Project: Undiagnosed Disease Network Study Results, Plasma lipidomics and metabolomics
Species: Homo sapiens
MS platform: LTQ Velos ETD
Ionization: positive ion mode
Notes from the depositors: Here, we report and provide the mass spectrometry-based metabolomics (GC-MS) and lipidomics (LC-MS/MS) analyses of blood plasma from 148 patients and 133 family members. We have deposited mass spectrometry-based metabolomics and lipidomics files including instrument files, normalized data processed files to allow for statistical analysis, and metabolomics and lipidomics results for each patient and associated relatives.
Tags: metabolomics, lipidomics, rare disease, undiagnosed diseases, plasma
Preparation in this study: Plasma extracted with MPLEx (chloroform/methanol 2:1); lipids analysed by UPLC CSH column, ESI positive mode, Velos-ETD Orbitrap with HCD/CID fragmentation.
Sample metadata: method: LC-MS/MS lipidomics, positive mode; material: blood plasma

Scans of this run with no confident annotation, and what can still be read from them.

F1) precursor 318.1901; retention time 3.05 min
95.085 <5> C7H11+
97.064 <38> C6H9O+
99.044 <100> C5H7O2+
99.079 <2>
101.059 <13> C5H9O2+
102.091 <4>
109.065 <4>
109.101 <4>
111.043 <4>
111.080 <5> C7H11O+
113.059 <11> C6H9O2+
115.075 <36> C6H11O2+
121.101 <2>
123.080 <8> C8H11O+
125.059 <6> C7H9O2+
127.075 <4> C7H11O2+
137.096 <4> C9H13O+
139.075 <2>
141.091 <6> C8H13O2+
142.099 <4>
145.050 <6> C6H9O4+
157.086 <37> C8H13O3+
165.091 <3>
167.107 <2>
169.085 <6> C9H13O3+
203.092 <3>
216.122 <5> C10H18NO4+
217.126 <6>
300.195 <2>
Call: Likely formula C15H24O6 ([M+NH4]+, ion C15H28NO6+). (p = 0.87).
Ranked candidates for C15H24O6 [M+NH4]+: 11% CC=COC1C(C2COC(C)(C)O2)OC2OC(C)(C)OC21; 89% other

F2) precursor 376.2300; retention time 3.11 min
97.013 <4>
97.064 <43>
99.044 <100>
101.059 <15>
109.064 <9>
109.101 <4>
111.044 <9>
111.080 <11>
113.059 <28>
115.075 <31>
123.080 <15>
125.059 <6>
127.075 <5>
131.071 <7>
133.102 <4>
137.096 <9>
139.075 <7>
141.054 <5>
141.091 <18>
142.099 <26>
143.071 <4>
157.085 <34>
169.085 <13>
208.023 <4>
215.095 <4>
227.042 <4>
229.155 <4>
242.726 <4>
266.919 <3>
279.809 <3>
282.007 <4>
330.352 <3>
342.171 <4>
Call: Candidate ion formulas, none certain: C16H35NNaO7+ (score 0.63, explains 97%); C18H34NO7+ (score 0.36, explains 97%). Top candidate: [M+Na]+ of C16H35NO7. Assuming C16H35NNaO7+: fragments: 169.085 C9H13O3+, 157.085 C8H13O3+, 141.091 C8H13O2+, 141.054 C7H9O3+, 139.075 C8H11O2+, 137.096 C9H13O+, 131.071 C6H11O3+, 127.075 C7H11O2+, 125.059 C7H9O2+, 123.080 C8H11O+, 115.075 C6H11O2+, 113.059 C6H9O2+, 111.080 C7H11O+, 111.044 C6H7O2+, 109.101 C8H13+, 109.064 C7H9O+, 101.059 C5H9O2+, 99.044 C5H7O2+, 97.064 C6H9O+. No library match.

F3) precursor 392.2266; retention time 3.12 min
92.896 <12>
95.085 <20> C7H11+
97.064 <93> C6H9O+
99.044 <100> C5H7O2+
99.080 <17> C6H11O+
101.059 <59> C5H9O2+
109.064 <20> C7H9O+
111.044 <21> C6H7O2+
111.080 <28> C7H11O+
113.059 <96> C6H9O2+
115.075 <67> C6H11O2+
115.095 <13>
123.080 <55> C8H11O+
125.059 <26> C7H9O2+
131.069 <22> C6H11O3+
137.096 <29> C9H13O+
157.016 <14>
157.086 <43> C8H13O3+
163.111 <15> C11H15O+
164.107 <76> C10H14NO+
191.926 <16>
209.060 <13> C14H9O2+
217.077 <14>
223.222 <13>
304.225 <14>
309.776 <15>
374.269 <23>
Call: Best ion formula, uncertain: C18H34NO8+. (p = 0.64)

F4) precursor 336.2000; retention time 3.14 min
91.053 <16> C7H7+
97.064 <27> C6H9O+
99.043 <19> C5H7O2+
101.059 <24> C5H9O2+
109.101 <16> C8H13+
113.053 <17>
113.059 <18> C6H9O2+
115.075 <17> C6H11O2+
123.080 <28> C8H11O+
131.070 <24> C6H11O3+
137.937 <15>
138.091 <29> C8H12NO+
164.107 <31> C10H14NO+
190.026 <14>
190.819 <14>
218.152 <17>
222.148 <32> C13H20NO2+
225.940 <15>
277.141 <100>
318.205 <54>
318.240 <35>
Call: Best ion formula, uncertain: C15H30NO7+. This ion alone may not settle the call. (p = 0.86)

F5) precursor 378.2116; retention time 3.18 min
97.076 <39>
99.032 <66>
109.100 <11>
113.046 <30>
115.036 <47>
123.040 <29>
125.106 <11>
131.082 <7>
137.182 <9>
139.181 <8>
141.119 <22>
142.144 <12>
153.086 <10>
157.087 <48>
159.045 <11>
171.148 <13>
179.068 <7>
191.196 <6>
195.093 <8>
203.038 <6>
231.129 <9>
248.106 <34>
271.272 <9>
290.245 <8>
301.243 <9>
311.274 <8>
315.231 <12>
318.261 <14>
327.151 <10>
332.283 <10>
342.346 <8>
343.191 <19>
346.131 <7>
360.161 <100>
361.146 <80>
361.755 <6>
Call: Low-mass fragments fit 131.082 C5H11N2O2+, 97.076 C5H9N2+. No formula scored well. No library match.

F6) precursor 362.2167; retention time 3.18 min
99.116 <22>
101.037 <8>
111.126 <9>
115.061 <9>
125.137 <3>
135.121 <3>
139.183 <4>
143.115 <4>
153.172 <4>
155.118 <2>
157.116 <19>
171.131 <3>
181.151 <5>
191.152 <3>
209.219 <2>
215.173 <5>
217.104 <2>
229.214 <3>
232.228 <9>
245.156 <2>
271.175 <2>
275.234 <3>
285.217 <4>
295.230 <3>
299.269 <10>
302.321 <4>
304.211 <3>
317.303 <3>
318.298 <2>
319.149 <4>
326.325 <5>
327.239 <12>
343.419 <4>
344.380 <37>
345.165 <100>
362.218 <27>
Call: Best ion formula, uncertain: C17H32NO7+. A better scan would help confirm this. Some main peaks are unassigned, so the spectrum may be mixed.

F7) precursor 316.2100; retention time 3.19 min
102.091 <1>
123.117 <1>
155.142 <1>
159.065 <1> C7H11O4+
176.091 <6> C7H14NO4+
184.170 <1>
216.123 <22> C10H18NO4+
255.159 <1>
256.162 <3>
257.176 <3>
260.149 <1> C12H22NO5+ loss of C4H8
316.212 <100> C16H30NO5+ (precursor)
Call: Likely formula C16H29NO5 ([M+H]+, ion C16H30NO5+). (p = 0.77).
Ranked candidates for C16H29NO5 [M+H]+: 37% COC(=O)CCC(=O)OCCN1C(C)(C)CC(O)CC1(C)C; 17% C=C(CC(=O)OC)OOCCN1C(C)(C)CC(O)CC1(C)C; 46% other

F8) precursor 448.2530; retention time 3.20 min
95.085 <16> C7H11+
97.064 <100> C6H9O+
97.906 <5>
99.044 <75> C5H7O2+
99.080 <8> C6H11O+
101.059 <27> C5H9O2+
109.064 <32> C7H9O+
109.101 <7> C8H13+
111.044 <11> C6H7O2+
111.080 <29> C7H11O+
113.059 <39> C6H9O2+
115.075 <82> C6H11O2+
123.080 <36> C8H11O+
125.060 <20> C7H9O2+
127.075 <20> C7H11O2+
131.070 <42> C6H11O3+
135.080 <6> C9H11O+
137.096 <14> C9H13O+
139.075 <6> C8H11O2+
141.055 <9> C7H9O3+
141.091 <20> C8H13O2+
142.099 <10>
143.071 <6> C7H11O3+
145.067 <6>
153.090 <9> C9H13O2+
157.086 <23> C8H13O3+
165.091 <9> C10H13O2+
169.086 <75> C9H13O3+
187.090 <5>
312.848 <5>
318.187 <10>
320.329 <6>
328.165 <6>
345.046 <6>
430.326 <7>
Call: Best ion formula, uncertain: C21H38NO9+. (p = 0.59)

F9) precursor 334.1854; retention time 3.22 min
95.084 <19>
97.064 <100> C6H9O+
99.044 <65> C5H7O2+
101.059 <46> C5H9O2+
109.064 <34> C7H9O+
111.045 <14> C6H7O2+
111.080 <14> C7H11O+
112.868 <11>
113.060 <65> C6H9O2+
115.075 <63> C6H11O2+
123.081 <26> C8H11O+
127.074 <16>
131.070 <50> C6H11O3+
137.096 <16> C9H13O+
169.085 <49> C9H13O3+
200.165 <39> C11H22NO2+
205.038 <12>
206.992 <12>
215.128 <27> C11H19O4+
251.267 <13>
271.116 <12> C13H19O6+ loss of C2H9NO
311.232 <11>
316.189 <16>
316.223 <21>
Call: The ion is C15H28NO7+. A better scan would help confirm this. (p = 0.95)

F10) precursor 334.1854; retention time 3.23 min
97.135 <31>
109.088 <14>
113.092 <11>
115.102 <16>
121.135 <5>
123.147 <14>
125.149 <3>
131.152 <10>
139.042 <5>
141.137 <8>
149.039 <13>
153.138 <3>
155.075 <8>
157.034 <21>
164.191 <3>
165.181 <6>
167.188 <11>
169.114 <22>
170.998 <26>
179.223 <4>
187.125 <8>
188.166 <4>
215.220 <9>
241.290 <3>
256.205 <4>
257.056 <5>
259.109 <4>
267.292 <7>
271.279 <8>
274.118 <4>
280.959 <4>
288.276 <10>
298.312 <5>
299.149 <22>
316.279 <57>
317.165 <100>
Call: The ion is C15H28NO7+. A better scan would help confirm this. Some main peaks are unassigned, so the spectrum may be mixed.

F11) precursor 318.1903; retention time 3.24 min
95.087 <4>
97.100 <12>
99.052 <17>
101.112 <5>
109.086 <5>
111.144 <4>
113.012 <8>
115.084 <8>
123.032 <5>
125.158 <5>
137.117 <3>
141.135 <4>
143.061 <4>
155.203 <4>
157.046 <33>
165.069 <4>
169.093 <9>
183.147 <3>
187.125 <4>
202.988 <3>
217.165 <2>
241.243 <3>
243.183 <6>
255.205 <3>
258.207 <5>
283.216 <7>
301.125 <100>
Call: The ion is C15H28NO6+. A better scan would help confirm this. Some main peaks are unassigned, so the spectrum may be mixed.

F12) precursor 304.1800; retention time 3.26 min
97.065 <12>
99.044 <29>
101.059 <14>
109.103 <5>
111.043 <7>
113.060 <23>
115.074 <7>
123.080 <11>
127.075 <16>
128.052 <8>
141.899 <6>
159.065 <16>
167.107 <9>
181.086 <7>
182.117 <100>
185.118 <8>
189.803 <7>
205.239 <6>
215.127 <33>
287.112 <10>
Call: Low-mass fragments fit 167.107 C10H15O2+, 127.075 C7H11O2+, 123.080 C8H11O+, 113.060 C6H9O2+, 97.065 C6H9O+. No formula scored well. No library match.

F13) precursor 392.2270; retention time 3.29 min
95.049 <17> C6H7O+
97.064 <74> C6H9O+
98.018 <13>
99.043 <86> C5H7O2+
99.081 <14> C6H11O+
101.059 <34> C5H9O2+
109.065 <15> C7H9O+
109.101 <23> C8H13+
111.044 <12> C6H7O2+
111.080 <22> C7H11O+
113.059 <100> C6H9O2+
115.076 <57> C6H11O2+
123.080 <33> C8H11O+
127.074 <21> C7H11O2+
128.068 <14>
131.070 <30> C6H11O3+
138.091 <12>
141.091 <17> C8H13O2+
157.086 <31> C8H13O3+
164.106 <16>
169.085 <18> C9H13O3+
205.038 <16>
224.785 <14>
225.064 <12>
250.253 <13>
282.693 <12>
345.373 <14>
Call: Best ion formula, uncertain: C18H34NO8+. (p = 0.64)

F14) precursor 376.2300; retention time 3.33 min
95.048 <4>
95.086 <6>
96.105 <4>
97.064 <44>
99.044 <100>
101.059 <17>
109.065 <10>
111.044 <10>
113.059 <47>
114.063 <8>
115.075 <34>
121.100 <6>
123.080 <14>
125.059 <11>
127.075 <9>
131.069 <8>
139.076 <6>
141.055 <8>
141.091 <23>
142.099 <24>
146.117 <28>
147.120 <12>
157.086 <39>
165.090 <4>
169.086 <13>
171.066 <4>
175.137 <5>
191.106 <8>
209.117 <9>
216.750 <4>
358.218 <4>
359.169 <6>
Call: Candidate ion formulas, none certain: C18H34NO7+ (score 0.67, explains 89%). Top candidate: [M+H]+ of C18H33NO7. Assuming C18H34NO7+: fragment formulas: 191.106 C12H15O2+, 169.086 C9H13O3+, 165.090 C10H13O2+, 157.086 C8H13O3+, 146.117 C7H16NO2+, 141.091 C8H13O2+, 141.055 C7H9O3+, 139.076 C8H11O2+, 131.069 C6H11O3+, 127.075 C7H11O2+, 125.059 C7H9O2+, 123.080 C8H11O+, 121.100 C9H13+, 115.075 C6H11O2+, 113.059 C6H9O2+, 111.044 C6H7O2+, 109.065 C7H9O+, 101.059 C5H9O2+, 99.044 C5H7O2+, 97.064 C6H9O+, 95.086 C7H11+. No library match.

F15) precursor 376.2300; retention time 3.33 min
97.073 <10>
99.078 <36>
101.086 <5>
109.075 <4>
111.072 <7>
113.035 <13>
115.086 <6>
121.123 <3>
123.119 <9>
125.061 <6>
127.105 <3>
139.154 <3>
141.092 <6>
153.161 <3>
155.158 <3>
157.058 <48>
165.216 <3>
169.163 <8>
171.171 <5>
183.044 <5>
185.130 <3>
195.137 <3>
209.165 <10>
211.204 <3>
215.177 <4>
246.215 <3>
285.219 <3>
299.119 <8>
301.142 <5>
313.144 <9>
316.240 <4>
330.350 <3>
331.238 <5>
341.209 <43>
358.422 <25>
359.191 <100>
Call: Best ion formula, uncertain: C18H34NO7+. A better scan would help confirm this.

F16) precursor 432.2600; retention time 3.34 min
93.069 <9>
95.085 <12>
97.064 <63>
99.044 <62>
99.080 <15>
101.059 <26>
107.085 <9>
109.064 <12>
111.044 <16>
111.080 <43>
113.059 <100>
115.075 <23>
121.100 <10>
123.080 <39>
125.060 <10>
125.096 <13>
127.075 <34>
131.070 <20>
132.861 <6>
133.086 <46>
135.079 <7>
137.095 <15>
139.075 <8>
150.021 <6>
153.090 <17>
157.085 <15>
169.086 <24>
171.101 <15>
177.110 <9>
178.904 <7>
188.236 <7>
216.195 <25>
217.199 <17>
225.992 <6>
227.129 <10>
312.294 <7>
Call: Low-mass fragments fit 171.101 C9H15O3+, 169.086 C9H13O3+, 133.086 C6H13O3+, 131.070 C6H11O3+, 125.096 C8H13O+, 125.060 C7H9O2+, 123.080 C8H11O+, 121.100 C9H13+, 115.075 C6H11O2+, 113.059 C6H9O2+, 111.080 C7H11O+, 111.044 C6H7O2+, 107.085 C8H11+, 99.080 C6H11O+, 95.085 C7H11+, 93.069 C7H9+. No formula scored well. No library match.
